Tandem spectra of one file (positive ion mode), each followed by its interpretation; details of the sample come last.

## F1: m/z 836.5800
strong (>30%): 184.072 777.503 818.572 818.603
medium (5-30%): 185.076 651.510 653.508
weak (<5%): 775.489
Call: Tentative composition C47H83NO9P+. Eluted at 5.2 min.
Peak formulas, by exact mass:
  m/z 818.572 C47H81NO8P+ (loss of H2O)
  m/z 777.503 C44H74O9P+ (loss of C3H9N)
  m/z 184.072 C5H15NO4P+

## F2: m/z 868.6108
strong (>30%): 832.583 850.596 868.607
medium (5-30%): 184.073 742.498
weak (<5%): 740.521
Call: A weak lead: PC 40:5;O2, C48H86NO10P, [M+H]+. This ion alone may not settle the call. Confidence 0.52. Eluted at 4.1 min.
Peak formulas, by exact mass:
  m/z 868.607 C48H87NO10P+ precursor
  m/z 850.596 C48H85NO9P+ (loss of H2O)
  m/z 832.583 C48H83NO8P+ (loss of 2 H2O)
  m/z 742.498 C40H73NO9P+
  m/z 740.521 C41H75NO8P+
  m/z 184.073 C5H15NO4P+

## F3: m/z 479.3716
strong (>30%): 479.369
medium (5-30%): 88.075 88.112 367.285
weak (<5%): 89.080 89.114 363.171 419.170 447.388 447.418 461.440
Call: By mass alone: 88.112 C5H14N+, 88.075 C4H10NO+. Eluted at 5.2 min.

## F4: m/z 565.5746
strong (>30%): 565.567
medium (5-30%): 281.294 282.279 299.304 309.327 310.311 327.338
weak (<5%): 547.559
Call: [M+H]+ of C36H72N2O2; probably N-[2-(hexadecanoylamino)ethyl]octadecanamide, CCCCCCCCCCCCCCCCCC(=O)NCCNC(=O)CCCCCCCCCCCCCCC or a near isomer. Likely class: Fatty Acyls. Confidence 0.73. Eluted at 7.7 min.
Peak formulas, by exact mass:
  m/z 565.567 C36H73N2O2+ precursor
  m/z 547.559 C36H71N2O+ (loss of H2O)
  m/z 327.338 C20H43N2O+
  m/z 310.311 C20H40NO+
  m/z 309.327 C20H41N2+
  m/z 299.304 C18H39N2O+
  m/z 282.279 C18H36NO+
  m/z 281.294 C18H37N2+
Structure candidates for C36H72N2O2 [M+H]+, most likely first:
  0.73 N-[2-(hexadecanoylamino)ethyl]octadecanamide, CCCCCCCCCCCCCCCCCC(=O)NCCNC(=O)CCCCCCCCCCCCCCC
  0.27 something else

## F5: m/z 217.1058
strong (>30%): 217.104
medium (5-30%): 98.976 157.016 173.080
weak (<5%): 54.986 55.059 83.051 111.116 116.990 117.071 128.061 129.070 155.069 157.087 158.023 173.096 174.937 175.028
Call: By mass alone: 129.070 C10H9+, 111.116 C8H15+. Eluted at 3.8 min.

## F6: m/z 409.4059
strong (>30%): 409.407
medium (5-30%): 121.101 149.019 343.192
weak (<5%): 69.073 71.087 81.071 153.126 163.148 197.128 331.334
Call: By mass alone: 163.148 C12H19+, 71.087 C5H11+. Eluted at 5.8 min.

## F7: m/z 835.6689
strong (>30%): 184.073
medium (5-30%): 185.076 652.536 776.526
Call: Probably SM 44:5;O2, C49H91N2O6P, as [M+H]+. Confidence 0.81. Eluted at 7.2 min.
Peak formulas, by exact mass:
  m/z 184.073 C5H15NO4P+

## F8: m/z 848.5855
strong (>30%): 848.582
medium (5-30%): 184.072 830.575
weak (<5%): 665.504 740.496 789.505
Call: Losses from the precursor: H2O to 830.575, C3H9N to 789.505. Eluted at 4.0 min.

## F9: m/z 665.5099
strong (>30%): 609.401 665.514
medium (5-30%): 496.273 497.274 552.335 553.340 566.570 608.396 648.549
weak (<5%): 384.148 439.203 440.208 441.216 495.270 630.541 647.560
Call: Tentative composition C41H70NaO5+. This ion alone may not settle the call. Eluted at 7.7 min.

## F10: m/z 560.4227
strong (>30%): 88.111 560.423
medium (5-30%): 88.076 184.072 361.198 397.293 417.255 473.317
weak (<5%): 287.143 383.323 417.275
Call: By mass alone: 88.111 C5H14N+, 88.076 C4H10NO+. Eluted at 4.7 min.

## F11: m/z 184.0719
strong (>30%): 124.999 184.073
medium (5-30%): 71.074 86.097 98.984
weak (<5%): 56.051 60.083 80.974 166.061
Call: [M]+ of C5H15NO4P; best candidate, uncertain: Phosphocholine, C[N+](C)(C)CCOP(=O)([O-])O. Confidence 0.53. Eluted at 5.9 min.
Peak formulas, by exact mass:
  m/z 184.073 C5H15NO4P+ precursor
  m/z 124.999 C2H6O4P+ (loss of C3H9N)
  m/z 98.984 H4O4P+ (loss of C5H11N)
  m/z 86.097 C5H12N+ (loss of H3PO4)
  m/z 80.974 H2O3P+
Structure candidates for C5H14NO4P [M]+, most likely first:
  0.53 Phosphocholine, C[N+](C)(C)CCOP(=O)([O-])O
  0.47 something else

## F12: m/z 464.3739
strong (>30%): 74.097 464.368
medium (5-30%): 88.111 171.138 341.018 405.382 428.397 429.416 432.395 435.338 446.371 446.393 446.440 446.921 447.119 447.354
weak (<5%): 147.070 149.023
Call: Tentative composition C28H50NO4+. Confidence 0.55. Eluted at 5.8 min.
Peak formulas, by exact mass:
  m/z 464.368 C28H50NO4+ precursor
  m/z 171.138 C10H19O2+
  m/z 149.023 C8H5O3+
  m/z 88.111 C5H14N+
  m/z 74.097 C4H12N+
Structure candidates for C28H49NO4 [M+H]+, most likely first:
  0.13 CCCCNC(=O)CCC(C)C1CCC2C3C(O)CC4CC(O)CCC4(C)C3CC(O)C12C
  0.87 something else

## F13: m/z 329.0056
strong (>30%): 98.985 174.991 176.987 252.996 329.006
medium (5-30%): 184.071 251.002 262.978 312.327
weak (<5%): 80.974
Call: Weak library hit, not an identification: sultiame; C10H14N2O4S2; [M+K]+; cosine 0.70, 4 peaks. Eluted at 5.2 min.

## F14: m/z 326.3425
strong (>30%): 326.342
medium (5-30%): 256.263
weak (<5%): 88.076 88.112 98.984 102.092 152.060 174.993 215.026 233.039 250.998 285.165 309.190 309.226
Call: Tentatively amylamine-C16:0, CCCCCCCCCCCCCCCC(=O)NCCCCC or a related isomer (C21H43NO, [M+H]+). Confidence 0.51. Eluted at 4.1 min.
Peak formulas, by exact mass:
  m/z 326.342 C21H44NO+ precursor
  m/z 256.263 C16H34NO+ (loss of C5H10)
  m/z 102.092 C5H12NO+
  m/z 88.112 C5H14N+
  m/z 88.076 C4H10NO+
Structure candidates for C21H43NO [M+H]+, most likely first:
  0.13 amylamine-C16:0, CCCCCCCCCCCCCCCC(=O)NCCCCC
  0.13 N-(3-methylbutyl)hexadecanamide, CCCCCCCCCCCCCCCC(=O)NCCC(C)C
  0.74 something else

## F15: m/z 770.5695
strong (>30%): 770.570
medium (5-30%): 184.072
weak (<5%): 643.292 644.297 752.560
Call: Tentative composition C43H81NO8P+. Eluted at 5.0 min.
Peak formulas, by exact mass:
  m/z 770.570 C43H81NO8P+ precursor
  m/z 752.560 C43H79NO7P+ (loss of H2O)
  m/z 184.072 C5H15NO4P+

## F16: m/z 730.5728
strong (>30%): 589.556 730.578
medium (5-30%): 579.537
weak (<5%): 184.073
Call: Tentative composition C41H81NO7P+. Likely class: Glycerophospholipids. Confidence 0.80. Eluted at 7.4 min.
Peak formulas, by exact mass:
  m/z 730.578 C41H81NO7P+ precursor
  m/z 589.556 C39H73O3+
  m/z 579.537 C37H71O4+
  m/z 184.073 C5H15NO4P+

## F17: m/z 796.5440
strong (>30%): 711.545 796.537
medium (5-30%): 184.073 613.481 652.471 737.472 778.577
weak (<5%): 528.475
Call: Tentative composition C42H80NNaO9P+. A better scan would help confirm this. Eluted at 5.6 min.

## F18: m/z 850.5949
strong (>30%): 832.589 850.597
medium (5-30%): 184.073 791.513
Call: Probably PC 40:6;O, C48H84NO9P, as [M+H]+. Confidence 0.86. Eluted at 5.1 min.
Peak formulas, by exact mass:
  m/z 850.597 C48H85NO9P+ precursor
  m/z 832.589 C48H83NO8P+ (loss of H2O)
  m/z 184.073 C5H15NO4P+

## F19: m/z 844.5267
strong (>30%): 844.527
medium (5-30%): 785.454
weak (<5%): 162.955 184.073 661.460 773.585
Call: A weak lead: PC 38:6, C46H80NO8P, [M+K]+. This ion alone may not settle the call. Confidence 0.50. Eluted at 6.3 min.
Peak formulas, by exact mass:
  m/z 844.527 C46H80KNO8P+ precursor
  m/z 785.454 C43H71KO8P+ (loss of C3H9N)
  m/z 162.955 C2H5KO4P+

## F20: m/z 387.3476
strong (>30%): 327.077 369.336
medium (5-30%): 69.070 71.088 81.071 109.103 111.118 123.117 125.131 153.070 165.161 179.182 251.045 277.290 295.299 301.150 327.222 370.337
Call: Tentative composition C23H47O4+. Eluted at 4.0 min.

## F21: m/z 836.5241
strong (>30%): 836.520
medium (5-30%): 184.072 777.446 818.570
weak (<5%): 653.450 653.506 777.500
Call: Tentative composition C44H80KNO9P+. This ion alone may not settle the call. Confidence 0.71. Eluted at 5.0 min.
Peak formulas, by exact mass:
  m/z 836.520 C44H80KNO9P+ precursor
  m/z 777.446 C41H71KO9P+ (loss of C3H9N)

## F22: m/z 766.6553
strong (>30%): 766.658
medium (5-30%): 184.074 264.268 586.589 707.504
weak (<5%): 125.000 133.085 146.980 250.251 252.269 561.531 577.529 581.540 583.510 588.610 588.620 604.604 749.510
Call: Losses from the precursor: C6H10O5 to 604.604, C6H12O6 to 586.589. Eluted at 8.0 min.

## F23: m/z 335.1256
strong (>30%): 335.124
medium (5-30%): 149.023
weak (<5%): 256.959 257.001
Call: [M+Na]+ of C19H20O4; probably Benzyl butyl phthalate, CCCCOC(=O)c1ccccc1C(=O)OCc1ccccc1 or a near isomer. Likely class: Benzene and substituted derivatives. This ion alone may not settle the call. Confidence 0.80. Eluted at 5.4 min.
Peak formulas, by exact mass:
  m/z 335.124 C19H20NaO4+ precursor
  m/z 149.023 C8H5O3+

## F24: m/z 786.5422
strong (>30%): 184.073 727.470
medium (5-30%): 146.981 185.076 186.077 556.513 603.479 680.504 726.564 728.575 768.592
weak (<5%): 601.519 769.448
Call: Tentative composition C44H78NNaO7P+. This ion alone may not settle the call. Confidence 0.70. Eluted at 6.2 min.
Peak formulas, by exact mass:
  m/z 727.470 C41H69NaO7P+ (loss of C3H9N)
  m/z 603.479 C41H63O3+
  m/z 146.981 C2H5NaO4P+

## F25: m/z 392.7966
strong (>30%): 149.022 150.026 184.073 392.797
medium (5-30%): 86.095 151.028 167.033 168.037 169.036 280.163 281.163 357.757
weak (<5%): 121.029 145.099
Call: Losses from the precursor: H2O + NH3 to 357.757. By mass alone: 86.095 C5H12N+. Eluted at 5.2 min.

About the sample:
Sample origin: Ovis aries
Study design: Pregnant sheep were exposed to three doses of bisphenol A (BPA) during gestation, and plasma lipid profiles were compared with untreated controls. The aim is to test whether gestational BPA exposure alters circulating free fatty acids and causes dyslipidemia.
Treatment: gestational BPA
Dose: medium
Material: plasma
Study: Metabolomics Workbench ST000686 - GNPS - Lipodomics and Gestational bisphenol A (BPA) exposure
Keywords: Metabolomics Workbench, ST000686, MS analysis
